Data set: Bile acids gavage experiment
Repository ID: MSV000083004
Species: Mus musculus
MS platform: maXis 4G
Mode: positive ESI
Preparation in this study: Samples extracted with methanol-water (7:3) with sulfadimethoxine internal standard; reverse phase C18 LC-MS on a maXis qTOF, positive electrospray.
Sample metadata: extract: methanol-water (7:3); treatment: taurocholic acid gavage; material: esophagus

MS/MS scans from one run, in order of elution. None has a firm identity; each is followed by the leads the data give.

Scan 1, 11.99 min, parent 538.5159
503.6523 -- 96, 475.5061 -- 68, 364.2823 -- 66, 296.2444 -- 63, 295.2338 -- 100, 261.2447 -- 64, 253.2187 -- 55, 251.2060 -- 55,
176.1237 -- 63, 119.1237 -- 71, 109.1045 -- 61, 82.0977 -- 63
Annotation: Ion formula probably C34H68NO3+. Some main peaks are unassigned, so the spectrum may be mixed.

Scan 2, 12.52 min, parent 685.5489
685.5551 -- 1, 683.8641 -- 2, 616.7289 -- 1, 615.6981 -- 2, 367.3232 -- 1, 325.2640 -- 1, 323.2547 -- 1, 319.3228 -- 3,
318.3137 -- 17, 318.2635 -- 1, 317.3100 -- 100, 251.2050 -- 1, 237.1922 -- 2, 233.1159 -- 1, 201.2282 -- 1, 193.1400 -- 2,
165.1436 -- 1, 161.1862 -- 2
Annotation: Ion formula probably C45H74NaO3+. This scan alone may not settle the call. Some main peaks are unassigned, so the spectrum may be mixed.

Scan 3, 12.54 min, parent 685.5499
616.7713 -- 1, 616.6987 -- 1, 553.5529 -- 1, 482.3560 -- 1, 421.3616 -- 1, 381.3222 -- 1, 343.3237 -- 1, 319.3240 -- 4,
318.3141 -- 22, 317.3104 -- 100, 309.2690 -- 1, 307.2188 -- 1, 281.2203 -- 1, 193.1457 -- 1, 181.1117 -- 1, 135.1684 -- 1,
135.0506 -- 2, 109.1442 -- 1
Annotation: Ion formula probably C45H74NaO3+. This scan alone may not settle the call. Some main peaks are unassigned, so the spectrum may be mixed.

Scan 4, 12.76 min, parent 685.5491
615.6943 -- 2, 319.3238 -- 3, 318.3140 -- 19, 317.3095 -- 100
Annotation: Ion formula probably C45H74NaO3+. This scan alone may not settle the call. Some main peaks are unassigned, so the spectrum may be mixed.

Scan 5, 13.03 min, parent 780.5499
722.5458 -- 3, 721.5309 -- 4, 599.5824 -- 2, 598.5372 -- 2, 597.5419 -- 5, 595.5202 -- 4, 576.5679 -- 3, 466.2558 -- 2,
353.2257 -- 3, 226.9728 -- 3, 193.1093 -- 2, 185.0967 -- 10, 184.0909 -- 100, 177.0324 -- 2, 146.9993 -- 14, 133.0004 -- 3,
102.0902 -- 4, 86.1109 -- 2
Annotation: Ion formula probably C44H79NO8P+. This scan alone may not settle the call. Some main peaks are unassigned, so the spectrum may be mixed.

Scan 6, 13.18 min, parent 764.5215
762.5045 -- 13, 725.5030 -- 11 <C40H72NO8P+•>, 627.5397 -- 10 <C41H71O4+ (loss of C2H4NO4P)>, 625.5116 -- 44, 624.5039 -- 12, 623.5021 -- 53, 622.4814 -- 13, 621.4733 -- 20,
441.2440 -- 11 <C23H38O6P+>, 354.2877 -- 10, 339.2839 -- 14, 313.2752 -- 12 <C19H37O3+>, 200.9519 -- 11, 186.0796 -- 17, 185.0779 -- 23, 184.0721 -- 100,
164.0106 -- 53 <C4H7NO4P+>, 120.9699 -- 15 <C2H2O4P+>
Annotation: Ion formula probably C43H75NO8P+. Confidence 0.76.

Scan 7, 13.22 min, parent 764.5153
764.5248 -- 6 <precursor>, 707.5094 -- 8, 625.5197 -- 22 <C41H69O4+ (loss of C2H6NO4P)>, 624.5066 -- 10, 623.4909 -- 17, 621.4938 -- 10, 378.9016 -- 6, 339.2939 -- 7,
226.9416 -- 5, 200.9525 -- 6, 186.0809 -- 8, 184.0731 -- 100, 164.0107 -- 23 <C4H7NO4P+>, 146.9819 -- 13, 135.0926 -- 5, 131.0884 -- 7,
120.9688 -- 8 <C2H2O4P+>, 119.0874 -- 6
Annotation: Ion formula probably C43H75NO8P+. Class: Glycerophospholipids. Confidence 0.76.

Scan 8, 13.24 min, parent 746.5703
743.4286 -- 4, 606.5533 -- 14, 605.5457 -- 23, 603.5416 -- 4, 587.5566 -- 4, 404.9146 -- 5, 385.2701 -- 4 <C18H42O6P+>, 336.9242 -- 14,
226.9489 -- 8, 200.9509 -- 20, 192.0311 -- 4, 185.0729 -- 5, 184.0739 -- 100, 184.0473 -- 5, 164.0097 -- 4 <C4H7NO4P+>, 135.1163 -- 4,
120.9681 -- 7 <C2H2O4P+>, 95.0872 -- 4
Annotation: Ion formula probably C41H81NO8P+. Confidence 0.71.

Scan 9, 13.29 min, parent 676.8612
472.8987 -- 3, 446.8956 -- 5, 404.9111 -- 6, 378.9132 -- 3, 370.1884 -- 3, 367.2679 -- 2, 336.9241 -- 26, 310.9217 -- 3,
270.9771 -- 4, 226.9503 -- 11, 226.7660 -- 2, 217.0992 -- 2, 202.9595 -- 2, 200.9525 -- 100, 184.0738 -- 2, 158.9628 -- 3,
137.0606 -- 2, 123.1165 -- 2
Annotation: Reads as inorganic or metal-containing ion. Confidence 0.80.

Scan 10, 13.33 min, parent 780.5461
780.5511 -- 11 <precursor>, 778.5310 -- 5, 723.5144 -- 3, 721.4808 -- 5 <C39H71NaO8P+ (loss of C3H9N)>, 719.4709 -- 3, 598.4800 -- 4, 597.4818 -- 7, 595.4874 -- 3,
575.4989 -- 3, 430.9130 -- 3, 306.8999 -- 3, 226.9515 -- 12, 185.0788 -- 3, 184.0743 -- 100, 184.0430 -- 3, 158.9683 -- 4,
146.9844 -- 30 <C4H4O4P+>, 86.1022 -- 3
Annotation: Ion formula probably C42H80NNaO8P+. Class: Glycerophospholipids. Confidence 0.62.
